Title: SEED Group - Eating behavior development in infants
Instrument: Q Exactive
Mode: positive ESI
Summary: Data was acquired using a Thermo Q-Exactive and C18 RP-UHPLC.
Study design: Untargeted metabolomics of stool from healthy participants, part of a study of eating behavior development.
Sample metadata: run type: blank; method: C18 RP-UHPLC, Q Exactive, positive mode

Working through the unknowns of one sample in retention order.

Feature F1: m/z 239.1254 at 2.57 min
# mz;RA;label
89.0598;1.00;C4H9O2+ loss of C7H11NaO2
239.1256;0.64;C11H20NaO4+ precursor
133.0859;0.35;C6H13O3+ loss of C5H7NaO
84.9598;0.21;
234.9617;0.15;
216.9507;0.13;
198.0007;0.13;
216.0122;0.09;
221.1650;0.06;
177.1118;0.03;
56.9652;0.03;
102.9703;0.03;
107.0703;0.03;
87.0442;0.02;
ID: Best ion formula, uncertain: C11H20NaO4+. The call may need more than this one scan.

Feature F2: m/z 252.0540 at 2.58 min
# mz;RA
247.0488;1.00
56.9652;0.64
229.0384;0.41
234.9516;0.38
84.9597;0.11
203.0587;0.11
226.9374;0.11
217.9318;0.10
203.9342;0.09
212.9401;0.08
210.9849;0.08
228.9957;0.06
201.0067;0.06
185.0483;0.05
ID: Likely calcium adduct ion: CaC10H14NO4+.

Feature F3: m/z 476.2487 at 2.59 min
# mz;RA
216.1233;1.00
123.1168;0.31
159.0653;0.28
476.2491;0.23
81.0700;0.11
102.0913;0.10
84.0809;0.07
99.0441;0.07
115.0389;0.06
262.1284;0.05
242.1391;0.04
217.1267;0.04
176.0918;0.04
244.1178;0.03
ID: Candidate ion formulas, none certain: C22H38NO10+, score 0.85. Under C22H38NO10+: peaks explained: 262.1284 C11H20NO6+, 242.1391 C12H20NO4+, 216.1233 C10H18NO4+, 159.0653 C7H11O4+, 123.1168 C9H15+, 115.0389 C5H7O3+, 99.0441 C5H7O2+, 81.0700 C6H9+.

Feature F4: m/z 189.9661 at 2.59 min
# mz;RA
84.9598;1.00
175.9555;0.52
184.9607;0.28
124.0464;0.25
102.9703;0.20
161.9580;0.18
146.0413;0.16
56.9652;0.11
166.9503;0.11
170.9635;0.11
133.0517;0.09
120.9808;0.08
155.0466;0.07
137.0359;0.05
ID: Likely inorganic or metal-containing ion.

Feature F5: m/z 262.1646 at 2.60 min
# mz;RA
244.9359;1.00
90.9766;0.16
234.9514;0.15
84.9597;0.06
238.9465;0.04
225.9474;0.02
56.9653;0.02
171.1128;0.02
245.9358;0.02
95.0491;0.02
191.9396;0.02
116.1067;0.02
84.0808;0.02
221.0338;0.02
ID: Best ion formula, uncertain: C12H24NO5+. A better scan would help confirm this.

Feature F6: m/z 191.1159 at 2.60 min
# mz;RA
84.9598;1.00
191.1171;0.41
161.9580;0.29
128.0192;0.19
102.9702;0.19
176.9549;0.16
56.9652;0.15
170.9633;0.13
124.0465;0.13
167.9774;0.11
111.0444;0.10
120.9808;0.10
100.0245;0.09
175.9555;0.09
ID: Unassigned.

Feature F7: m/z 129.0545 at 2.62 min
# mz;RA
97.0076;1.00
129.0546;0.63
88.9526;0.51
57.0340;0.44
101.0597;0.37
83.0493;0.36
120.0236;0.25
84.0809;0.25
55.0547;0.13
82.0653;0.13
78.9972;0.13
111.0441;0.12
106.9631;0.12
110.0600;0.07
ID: Precursor loses H2O to 111.0441, CO to 101.0597, CH2O2 to 83.0493, C2H2O3 to 55.0547. Low-mass fragments fit 111.0441 C6H7O2+, 101.0597 C5H9O2+, 83.0493 C5H7O+, 57.0340 C3H5O+, 55.0547 C4H7+.

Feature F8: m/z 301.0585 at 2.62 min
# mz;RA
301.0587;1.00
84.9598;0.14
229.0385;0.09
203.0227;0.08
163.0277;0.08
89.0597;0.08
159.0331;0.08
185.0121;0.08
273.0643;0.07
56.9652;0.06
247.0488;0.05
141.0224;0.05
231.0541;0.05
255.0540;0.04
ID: Likely metal adduct ion.

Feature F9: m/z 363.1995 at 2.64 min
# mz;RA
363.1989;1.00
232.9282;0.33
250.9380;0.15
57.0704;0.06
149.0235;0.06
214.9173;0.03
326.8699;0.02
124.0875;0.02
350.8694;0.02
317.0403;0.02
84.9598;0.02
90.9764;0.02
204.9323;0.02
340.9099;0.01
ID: Composition C15H32NaO8+; not identified further. This ion alone may not settle the call.

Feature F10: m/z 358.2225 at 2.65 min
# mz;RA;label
144.1019;1.00;C7H14NO2+
87.0441;0.36;C4H7O2+
358.2225;0.33;C18H32NO6+ precursor
123.1168;0.27;C9H15+
81.0700;0.09;C6H9+
115.0391;0.04;C5H7O3+
332.8792;0.04;
59.0496;0.04;C3H7O+
104.0706;0.04;
202.1069;0.04;
145.1050;0.04;
103.0751;0.03;
89.0597;0.03;
318.8804;0.03;
ID: Likely formula C18H31NO6 ([M+H]+, ion C18H32NO6+).

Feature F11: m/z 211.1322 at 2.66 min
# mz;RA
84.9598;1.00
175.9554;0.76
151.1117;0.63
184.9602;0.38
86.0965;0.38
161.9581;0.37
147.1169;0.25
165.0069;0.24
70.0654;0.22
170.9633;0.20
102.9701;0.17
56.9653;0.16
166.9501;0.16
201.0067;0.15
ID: Precursor loses C2H4O2 to 151.1117, CH2O2 + H2O to 147.1169. Low-mass fragments fit 147.1169 C11H15+, 86.0965 C5H12N+. Often a marker: 86.0965 (leucine or isoleucine immonium); isomers are possible.

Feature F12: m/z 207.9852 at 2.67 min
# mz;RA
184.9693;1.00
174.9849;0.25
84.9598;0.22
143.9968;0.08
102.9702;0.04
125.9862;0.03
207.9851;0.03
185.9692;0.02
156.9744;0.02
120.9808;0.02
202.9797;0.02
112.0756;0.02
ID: Likely inorganic or metal-containing ion.

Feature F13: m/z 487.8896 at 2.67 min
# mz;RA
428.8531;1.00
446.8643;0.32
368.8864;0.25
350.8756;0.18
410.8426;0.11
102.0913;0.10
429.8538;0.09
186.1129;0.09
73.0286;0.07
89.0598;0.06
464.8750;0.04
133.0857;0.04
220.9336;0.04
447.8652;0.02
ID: Likely inorganic or metal-containing ion.

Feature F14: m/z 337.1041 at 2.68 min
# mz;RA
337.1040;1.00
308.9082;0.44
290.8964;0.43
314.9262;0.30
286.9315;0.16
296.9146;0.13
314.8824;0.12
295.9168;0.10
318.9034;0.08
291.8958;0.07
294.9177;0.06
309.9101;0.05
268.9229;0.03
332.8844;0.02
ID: Composition C18H18NaO5+; not identified further. This ion alone may not settle the call. Much of the strong signal is not assigned to this ion.

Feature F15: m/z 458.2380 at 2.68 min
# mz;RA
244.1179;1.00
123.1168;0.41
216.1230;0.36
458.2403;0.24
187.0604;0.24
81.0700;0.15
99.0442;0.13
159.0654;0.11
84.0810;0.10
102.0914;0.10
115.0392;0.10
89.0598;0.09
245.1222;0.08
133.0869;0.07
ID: Candidate ion formulas, none certain: C22H36NO9+, score 0.73. Under C22H36NO9+: main product ions: 244.1179 C11H18NO5+, 216.1230 C10H18NO4+, 187.0604 C8H11O5+, 159.0654 C7H11O4+, 133.0869 C6H13O3+, 123.1168 C9H15+, 115.0392 C5H7O3+, 99.0442 C5H7O2+, 89.0598 C4H9O2+, 81.0700 C6H9+.

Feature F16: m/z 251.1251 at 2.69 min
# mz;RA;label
251.1252;1.00;C12H20NaO4+ precursor
193.0836;0.87;C9H14NaO3+ loss of C3H6O
102.0914;0.11;
116.1071;0.08;
232.9281;0.07;
84.9597;0.07;
123.1168;0.06;C9H15+ loss of C3H5NaO4
233.1146;0.04;C12H18NaO3+ loss of H2O
194.0871;0.04;
123.0421;0.03;
210.9848;0.03;
201.0060;0.03;
204.9332;0.03;
81.0701;0.02;
ID: Best ion formula, uncertain: C12H20NaO4+.

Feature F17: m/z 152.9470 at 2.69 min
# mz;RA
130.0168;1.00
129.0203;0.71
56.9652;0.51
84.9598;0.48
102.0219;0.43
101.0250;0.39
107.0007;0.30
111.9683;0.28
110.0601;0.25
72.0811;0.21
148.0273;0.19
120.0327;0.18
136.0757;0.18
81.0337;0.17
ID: Unknown.

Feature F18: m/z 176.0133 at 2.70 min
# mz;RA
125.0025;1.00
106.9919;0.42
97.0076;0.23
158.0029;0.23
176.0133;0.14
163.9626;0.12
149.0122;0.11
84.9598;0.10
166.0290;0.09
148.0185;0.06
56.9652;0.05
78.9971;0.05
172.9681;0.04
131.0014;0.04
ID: Likely calcium adduct ion: CaC6H6N3O+.

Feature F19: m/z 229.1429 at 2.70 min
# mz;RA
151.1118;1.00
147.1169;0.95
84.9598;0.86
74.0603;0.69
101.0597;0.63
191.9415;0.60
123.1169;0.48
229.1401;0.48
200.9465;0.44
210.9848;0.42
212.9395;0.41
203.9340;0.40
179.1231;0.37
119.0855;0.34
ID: Low-mass fragments fit 151.1118 C10H15O+, 123.1169 C9H15+, 101.0597 C5H9O2+.

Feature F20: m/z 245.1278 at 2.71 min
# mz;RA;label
245.1281;1.00;C14H17N2O2+ precursor
70.0654;0.73;C4H8N+ loss of C10H9NO2
120.0808;0.46;C8H10N+ loss of C6H7NO2
217.0749;0.39;
86.0965;0.22;C5H12N+ loss of C9H5NO2
147.1168;0.16;C11H15+ loss of C3H2N2O2
114.0912;0.15;C6H12NO+ loss of C8H5NO
235.0854;0.15;
154.0735;0.15;C7H10N2O2+•
217.1332;0.15;C13H17N2O+ loss of CO
211.1330;0.13;
101.0597;0.12;C5H9O2+ loss of C9H8N2
199.0638;0.11;C12H9NO2+•
234.9519;0.11;
ID: Tentatively cyclo(L-Phe-D-Pro), O=C1NC(Cc2ccccc2)C(=O)N2CCCC12 or a related isomer (C14H16N2O2, [M+H]+). Class: Carboxylic acids and derivatives.
Candidates for C14H16N2O2 [M+H]+, with the chance of each: 63% cyclo(L-Phe-D-Pro), O=C1NC(Cc2ccccc2)C(=O)N2CCCC12; 4% O=C1C(Cc2ccccc2)N=CC2(O)CCCN12 (in silico); 33% something else

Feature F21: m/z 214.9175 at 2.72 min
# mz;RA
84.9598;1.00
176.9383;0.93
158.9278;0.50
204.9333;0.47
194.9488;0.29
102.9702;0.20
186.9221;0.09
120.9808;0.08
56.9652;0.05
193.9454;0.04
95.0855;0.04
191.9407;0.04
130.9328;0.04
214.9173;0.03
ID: Likely inorganic or metal-containing ion.

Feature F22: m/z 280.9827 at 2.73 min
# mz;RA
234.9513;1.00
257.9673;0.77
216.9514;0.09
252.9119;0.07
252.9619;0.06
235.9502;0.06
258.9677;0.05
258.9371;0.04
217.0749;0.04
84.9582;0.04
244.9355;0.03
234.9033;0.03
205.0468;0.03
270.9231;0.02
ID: Likely inorganic or metal-containing ion.

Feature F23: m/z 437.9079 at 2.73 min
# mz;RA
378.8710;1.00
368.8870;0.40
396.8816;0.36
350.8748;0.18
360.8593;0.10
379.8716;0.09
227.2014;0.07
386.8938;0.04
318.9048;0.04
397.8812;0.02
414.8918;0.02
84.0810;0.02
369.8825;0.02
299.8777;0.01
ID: Likely inorganic or metal-containing ion.

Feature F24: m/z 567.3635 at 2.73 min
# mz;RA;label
202.1073;1.00;C9H16NO4+
567.3637;0.32;C30H51N2O8+ precursor
84.0809;0.21;C5H10N+
123.1168;0.21;C9H15+
485.2854;0.19;C24H41N2O8+ loss of C6H10
145.0497;0.13;C6H9O4+
228.1234;0.07;C11H18NO4+
81.0700;0.07;C6H9+
324.2163;0.05;C18H30NO4+
284.1853;0.03;
166.1595;0.02;
102.0916;0.02;
203.1110;0.02;
270.8148;0.01;
ID: Likely formula C30H50N2O8 ([M+H]+, ion C30H51N2O8+).

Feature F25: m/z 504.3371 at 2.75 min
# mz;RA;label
89.0597;1.00;C4H9O2+
133.0859;0.70;C6H13O3+
177.1120;0.22;C8H17O4+
459.2800;0.13;C20H43O11+ loss of C2H7N
504.3409;0.08;C22H50NO11+ precursor
87.0442;0.07;C4H7O2+
221.1380;0.04;C10H21O5+
103.0390;0.04;C4H7O3+
73.0286;0.02;
107.0700;0.02;
452.8346;0.02;
131.0704;0.02;
447.3444;0.02;
492.4007;0.02;
ID: [M+NH4]+ of C22H46O11; best candidate, uncertain: CCOCCOCCOCCOCCOCCOCCOCCOCCOCCOCCO.
Candidates for C22H46O11 [M+NH4]+, with the chance of each: 64% CCOCCOCCOCCOCCOCCOCCOCCOCCOCCOCCO; 3% OCCOCCOCCOCCOCCCCOCCOCCOCCOCCOCCO; 33% something else

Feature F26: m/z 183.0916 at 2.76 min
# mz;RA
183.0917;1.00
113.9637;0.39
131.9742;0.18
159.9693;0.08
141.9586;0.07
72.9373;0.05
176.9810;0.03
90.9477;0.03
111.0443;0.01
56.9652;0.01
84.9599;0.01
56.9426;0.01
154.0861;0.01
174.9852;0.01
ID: Likely inorganic or metal-containing ion.

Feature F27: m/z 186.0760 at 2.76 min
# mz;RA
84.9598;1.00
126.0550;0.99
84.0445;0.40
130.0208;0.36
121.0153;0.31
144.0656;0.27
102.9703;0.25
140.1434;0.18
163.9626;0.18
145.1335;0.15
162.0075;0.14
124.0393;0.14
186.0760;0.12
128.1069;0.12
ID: Composition C8H12NO4+; not identified further.

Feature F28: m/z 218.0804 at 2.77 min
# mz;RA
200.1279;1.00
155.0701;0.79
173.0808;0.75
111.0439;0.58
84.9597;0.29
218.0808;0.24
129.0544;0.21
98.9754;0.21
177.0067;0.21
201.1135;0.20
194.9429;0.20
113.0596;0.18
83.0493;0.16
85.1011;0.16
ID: Low-mass fragments fit 83.0493 C5H7O+.

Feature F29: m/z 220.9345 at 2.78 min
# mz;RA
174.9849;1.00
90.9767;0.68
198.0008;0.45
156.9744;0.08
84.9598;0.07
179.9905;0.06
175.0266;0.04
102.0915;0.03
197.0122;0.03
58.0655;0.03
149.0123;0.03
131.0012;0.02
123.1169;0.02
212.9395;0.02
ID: Likely inorganic or metal-containing ion.
